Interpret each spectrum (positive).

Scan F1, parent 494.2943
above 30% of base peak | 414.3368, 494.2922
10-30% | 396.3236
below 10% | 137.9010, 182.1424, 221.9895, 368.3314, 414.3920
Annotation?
Tentative composition C27H44NO5S+. It comes off at 151 s.
Assigned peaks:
  494.2922: precursor
  414.3368: C27H44NO2+ (loss of SO3)
  368.3314: C26H42N+

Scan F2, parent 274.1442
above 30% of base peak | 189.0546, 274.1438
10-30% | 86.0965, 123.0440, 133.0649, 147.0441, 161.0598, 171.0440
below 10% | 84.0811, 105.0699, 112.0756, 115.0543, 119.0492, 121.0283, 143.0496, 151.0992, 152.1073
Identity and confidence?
Tentatively O=C(C=CC=Cc1ccc(O)c(O)c1)N1CCCCC1 or a related isomer (C16H19NO3, [M+H]+). It comes off at 152 s.
Assigned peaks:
  274.1438: precursor
  189.0546: C11H9O3+ (loss of C5H11N)
  171.0440: C11H7O2+
  161.0598: C10H9O2+
  152.1073: C9H14NO+
  147.0441: C9H7O2+
  143.0496: C10H7O+
  133.0649: C9H9O+
  123.0440: C7H7O2+
  115.0543: C9H7+
  112.0756: C6H10NO+
  105.0699: C8H9+
  86.0965: C5H12N+
  84.0811: C5H10N+
Structure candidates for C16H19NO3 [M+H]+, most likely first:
  38% O=C(C=CC=Cc1ccc(O)c(O)c1)N1CCCCC1
  3% O=C(C=CC=Cc1cccc(O)c1O)N1CCCCC1 (in silico)
  59% none of these

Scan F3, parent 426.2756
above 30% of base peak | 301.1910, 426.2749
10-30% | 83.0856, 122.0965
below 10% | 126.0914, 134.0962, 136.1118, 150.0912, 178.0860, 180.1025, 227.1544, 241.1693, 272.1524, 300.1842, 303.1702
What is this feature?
Tentative composition C25H36N3O3+. It comes off at 153 s.
Assigned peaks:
  426.2749: precursor
  303.1702: C17H23N2O3+
  301.1910: C18H25N2O2+
  241.1693: C16H21N2+
  227.1544: C15H19N2+
  180.1025: C10H14NO2+
  178.0860: C10H12NO2+
  150.0912: C9H12NO+
  126.0914: C7H12NO+
  122.0965: C8H12N+
  83.0856: C6H11+

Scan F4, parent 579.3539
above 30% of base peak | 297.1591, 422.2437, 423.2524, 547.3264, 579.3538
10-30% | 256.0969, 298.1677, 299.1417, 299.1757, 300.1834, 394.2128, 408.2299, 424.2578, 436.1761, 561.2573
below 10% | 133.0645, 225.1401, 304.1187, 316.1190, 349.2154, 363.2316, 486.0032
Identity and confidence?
Ion C33H47N4O5+, likely [M+H]+ of C33H46N4O5; structure open. A better scan would help confirm this. It comes off at 157 s.
Assigned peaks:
  579.3538: precursor
  547.3264: C32H43N4O4+ (loss of CH4O)
  423.2524: C27H35O4+
  422.2437: C25H32N3O3+
  394.2128: C23H28N3O3+
  363.2316: C25H31O2+
  349.2154: C24H29O2+
  316.1190: C17H18NO5+
  304.1187: C16H18NO5+
  300.1834: C18H24N2O2+•
  299.1757: C18H23N2O2+
  299.1417: C20H17N3+•
  298.1677: C18H22N2O2+•
  297.1591: C18H21N2O2+
  256.0969: C15H14NO3+
  133.0645: C9H9O+

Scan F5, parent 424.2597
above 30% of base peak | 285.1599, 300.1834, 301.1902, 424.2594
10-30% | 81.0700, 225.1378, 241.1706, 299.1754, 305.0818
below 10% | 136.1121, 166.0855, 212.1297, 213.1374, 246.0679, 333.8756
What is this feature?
Tentative composition C25H34N3O3+. Possibly formed in the source. It comes off at 158 s.
Assigned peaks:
  424.2594: precursor
  301.1902: C18H25N2O2+
  300.1834: C18H24N2O2+•
  299.1754: C18H23N2O2+
  285.1599: C17H21N2O2+
  241.1706: C16H21N2+
  225.1378: C15H17N2+
  166.0855: C9H12NO2+
  136.1121: C9H14N+
  81.0700: C6H9+

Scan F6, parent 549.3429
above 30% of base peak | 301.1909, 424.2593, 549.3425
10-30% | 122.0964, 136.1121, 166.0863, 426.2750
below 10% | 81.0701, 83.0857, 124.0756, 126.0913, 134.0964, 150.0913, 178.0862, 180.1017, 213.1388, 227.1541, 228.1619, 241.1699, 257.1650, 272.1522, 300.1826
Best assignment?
Ion C32H45N4O4+, likely [M+H]+ of C32H44N4O4; structure open. Likely class: Tetrapyrroles and derivatives. It comes off at 159 s.
Assigned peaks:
  549.3425: precursor
  426.2750: C25H36N3O3+
  424.2593: C25H34N3O3+
  301.1909: C18H25N2O2+
  241.1699: C16H21N2+
  227.1541: C15H19N2+
  180.1017: C10H14NO2+
  178.0862: C10H12NO2+
  166.0863: C9H12NO2+
  150.0913: C9H12NO+
  136.1121: C9H14N+
  126.0913: C7H12NO+
  124.0756: C7H10NO+
  122.0964: C8H12N+
  83.0857: C6H11+
  81.0701: C6H9+

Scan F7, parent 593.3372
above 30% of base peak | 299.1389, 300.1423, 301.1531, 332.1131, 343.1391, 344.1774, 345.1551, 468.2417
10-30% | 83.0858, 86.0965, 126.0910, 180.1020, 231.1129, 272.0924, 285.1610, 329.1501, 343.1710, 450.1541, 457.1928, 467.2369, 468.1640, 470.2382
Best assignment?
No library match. Formula candidates: C30H49N4O6S+ (91% of fragment height). By mass alone: 86.0965 C5H12N+, 83.0858 C6H11+. Possible markers: 86.0965 (leucine or isoleucine immonium). It comes off at 162 s.

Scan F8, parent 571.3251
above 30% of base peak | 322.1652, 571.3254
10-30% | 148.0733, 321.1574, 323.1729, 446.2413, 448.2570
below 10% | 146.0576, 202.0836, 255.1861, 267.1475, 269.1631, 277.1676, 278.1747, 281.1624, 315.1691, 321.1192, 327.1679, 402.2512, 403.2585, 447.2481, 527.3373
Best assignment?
Tentative composition C32H44N4NaO4+. It comes off at 162 s.
Assigned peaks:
  571.3254: precursor
  527.3373: C31H44N4NaO2+ (loss of CO2)
  448.2570: C25H35N3NaO3+
  447.2481: C25H34N3NaO3+•
  446.2413: C25H33N3NaO3+
  403.2585: C23H35N2O4+
  402.2512: C24H33N3NaO+
  327.1679: C17H24N2NaO3+
  323.1729: C18H24N2NaO2+
  322.1652: C18H23N2NaO2+•
  321.1574: C18H22N2NaO2+
  315.1691: C16H24N2NaO3+
  281.1624: C16H22N2NaO+
  278.1747: C16H24NO3+
  277.1676: C17H22N2Na+
  269.1631: C15H22N2NaO+
  267.1475: C15H20N2NaO+
  255.1861: C17H23N2+
  202.0836: C10H13NNaO2+
  148.0733: C7H11NNaO+
  146.0576: C7H9NNaO+

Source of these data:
Listed for the study as a whole: Homo sapiens, Solanum lycopersicum
MS platform: Q Exactive
Material: mixture of extracts
Group: mixture percent fecal 1_fecal 2_tomato_serum: 0_25_0_75
Extract: 70/30 methanol/water, SPE
Method: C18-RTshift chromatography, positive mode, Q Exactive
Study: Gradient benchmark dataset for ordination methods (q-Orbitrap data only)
